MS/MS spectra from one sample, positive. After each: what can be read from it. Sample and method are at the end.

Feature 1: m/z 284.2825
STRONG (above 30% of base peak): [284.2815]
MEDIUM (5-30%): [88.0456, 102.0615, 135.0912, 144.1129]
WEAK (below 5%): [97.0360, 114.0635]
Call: Unassigned. tR 6.3 min.

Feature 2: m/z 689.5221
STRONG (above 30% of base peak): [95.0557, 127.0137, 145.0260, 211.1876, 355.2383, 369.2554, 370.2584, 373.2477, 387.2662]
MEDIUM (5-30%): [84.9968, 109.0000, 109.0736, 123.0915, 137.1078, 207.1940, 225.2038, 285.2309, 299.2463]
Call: Small ions: 137.1078 C8H13N2+, 123.0915 C7H11N2+. tR 7.0 min.

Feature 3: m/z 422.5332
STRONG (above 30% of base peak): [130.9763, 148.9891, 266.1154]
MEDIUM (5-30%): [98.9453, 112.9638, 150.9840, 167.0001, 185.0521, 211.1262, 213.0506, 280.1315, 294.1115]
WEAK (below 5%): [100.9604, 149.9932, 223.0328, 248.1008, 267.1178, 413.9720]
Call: Likely inorganic or metal-containing ion. This scan alone may not settle the call. tR 4.7 min.

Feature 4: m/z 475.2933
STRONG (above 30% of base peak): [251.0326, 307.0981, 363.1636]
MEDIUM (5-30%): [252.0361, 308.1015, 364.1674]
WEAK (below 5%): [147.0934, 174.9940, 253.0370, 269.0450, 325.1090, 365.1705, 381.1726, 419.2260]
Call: Best ion formula, uncertain: C26H35N8O+. This ion alone may not settle the call. Much of the strong signal is not assigned to this ion. tR 5.7 min.

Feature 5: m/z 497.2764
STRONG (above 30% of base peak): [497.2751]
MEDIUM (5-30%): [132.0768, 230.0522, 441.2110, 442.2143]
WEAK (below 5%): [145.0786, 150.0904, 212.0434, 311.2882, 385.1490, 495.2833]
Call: Best ion formula, uncertain: C26H34N8NaO+. This scan alone may not settle the call. tR 5.7 min.
Fragment ions: m/z 385.1490 C18H18N8NaO+ | m/z 441.2110 C22H26N8NaO+ (loss of C4H8) | m/z 497.2751 C26H34N8NaO+ precursor

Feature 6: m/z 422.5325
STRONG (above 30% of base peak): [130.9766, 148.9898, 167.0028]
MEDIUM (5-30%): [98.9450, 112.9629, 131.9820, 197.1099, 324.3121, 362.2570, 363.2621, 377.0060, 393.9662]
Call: Likely inorganic or metal-containing ion. tR 5.4 min.

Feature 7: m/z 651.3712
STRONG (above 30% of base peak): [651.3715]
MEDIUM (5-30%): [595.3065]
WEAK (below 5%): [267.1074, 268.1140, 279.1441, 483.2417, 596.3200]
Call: Precursor loses C4H8 to 595.3065. tR 6.0 min.

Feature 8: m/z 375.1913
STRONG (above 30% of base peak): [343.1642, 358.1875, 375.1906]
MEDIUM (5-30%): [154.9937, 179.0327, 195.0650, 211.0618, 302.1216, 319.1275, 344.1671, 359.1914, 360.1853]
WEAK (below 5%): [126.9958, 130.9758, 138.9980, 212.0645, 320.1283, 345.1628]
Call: Best ion formula, uncertain: C20H27N2O5+. This ion alone may not settle the call. tR 4.6 min.
Fragment ions: m/z 195.0650 C10H11O4+ | m/z 211.0618 C13H9NO2+• | m/z 343.1642 C19H23N2O4+ (loss of CH4O) | m/z 358.1875 C20H26N2O4+• | m/z 375.1906 C20H27N2O5+ precursor

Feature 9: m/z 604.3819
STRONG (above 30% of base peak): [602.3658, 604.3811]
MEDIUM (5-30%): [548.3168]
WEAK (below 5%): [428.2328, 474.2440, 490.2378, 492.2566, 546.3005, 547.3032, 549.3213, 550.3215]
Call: Precursor loses C4H8 to 548.3168. Ranked ion formulas (unconfirmed): C29H54N3O10+, score 0.09. tR 6.3 min.

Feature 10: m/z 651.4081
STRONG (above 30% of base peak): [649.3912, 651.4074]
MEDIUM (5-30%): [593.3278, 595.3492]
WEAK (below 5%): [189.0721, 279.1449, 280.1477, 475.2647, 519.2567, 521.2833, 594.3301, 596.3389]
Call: Best ion formula, uncertain: C34H60NaO10+. This scan alone may not settle the call. tR 6.6 min.

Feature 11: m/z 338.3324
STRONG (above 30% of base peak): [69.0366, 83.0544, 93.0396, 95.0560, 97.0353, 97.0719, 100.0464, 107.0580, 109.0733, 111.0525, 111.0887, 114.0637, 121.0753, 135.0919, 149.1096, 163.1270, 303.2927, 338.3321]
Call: Small ions: 135.0919 C8H11N2+. tR 6.8 min.

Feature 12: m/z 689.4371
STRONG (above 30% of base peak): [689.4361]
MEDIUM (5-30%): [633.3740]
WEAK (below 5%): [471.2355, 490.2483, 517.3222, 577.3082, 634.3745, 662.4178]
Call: Best ion formula, uncertain: C34H67NaO10P+. This scan alone may not settle the call. tR 6.3 min.

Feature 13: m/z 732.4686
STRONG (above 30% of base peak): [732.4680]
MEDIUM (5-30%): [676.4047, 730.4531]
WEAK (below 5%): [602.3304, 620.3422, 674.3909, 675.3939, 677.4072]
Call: Precursor loses C4H8 to 676.4047. Ranked ion formulas (unconfirmed): C41H66NO10+, score 0.46. tR 6.6 min.

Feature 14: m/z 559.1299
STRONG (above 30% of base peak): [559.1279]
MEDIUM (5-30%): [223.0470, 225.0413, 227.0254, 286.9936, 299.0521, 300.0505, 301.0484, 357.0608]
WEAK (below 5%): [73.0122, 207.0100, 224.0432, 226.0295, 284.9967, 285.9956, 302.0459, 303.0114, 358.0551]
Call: Best ion formula, uncertain: C26H25ClN6NaO3S+. This scan alone may not settle the call. tR 6.2 min.
Candidates for C26H25ClN6O3S [M+Na]+, with the chance of each: N#CCCN(C1CCCC1)S(=O)(=O)c1ccc(Nc2ncc3c(n2)-c2ccc(Cl)cc2NC(=O)C3)cc1 0.08 | [C-]#[N+]CCN(C1CCCC1)S(=O)(=O)c1ccc(Nc2ncc3c(n2)-c2ccc(Cl)cc2NC(=O)C3)cc1 0.03 | other 0.89
Fragment ions: m/z 207.0100 C5H8ClN4OS+ | m/z 224.0432 C10H7N3NaO2+ | m/z 299.0521 C20H11OS+ | m/z 300.0505 C13H12ClN3NaO2+ | m/z 559.1279 C26H25ClN6NaO3S+ precursor

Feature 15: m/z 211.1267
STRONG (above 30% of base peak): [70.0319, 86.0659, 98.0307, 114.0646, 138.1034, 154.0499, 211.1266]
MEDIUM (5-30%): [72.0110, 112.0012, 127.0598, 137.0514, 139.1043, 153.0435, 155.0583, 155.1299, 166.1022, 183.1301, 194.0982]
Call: No annotation. tR 5.2 min.

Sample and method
Source given for the study: Skin microbe isolates
Mass spectrometer: impact HD
Preparation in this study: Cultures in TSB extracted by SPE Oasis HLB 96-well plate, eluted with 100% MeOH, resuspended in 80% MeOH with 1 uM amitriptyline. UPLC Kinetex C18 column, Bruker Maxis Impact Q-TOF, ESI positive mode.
Medium: TSB
Setting: human skin isolate
Extract: SPE HLB, 100% MeOH elution
Material: culture extract of skin isolate
Title: Human Skin Microbiome Isolates
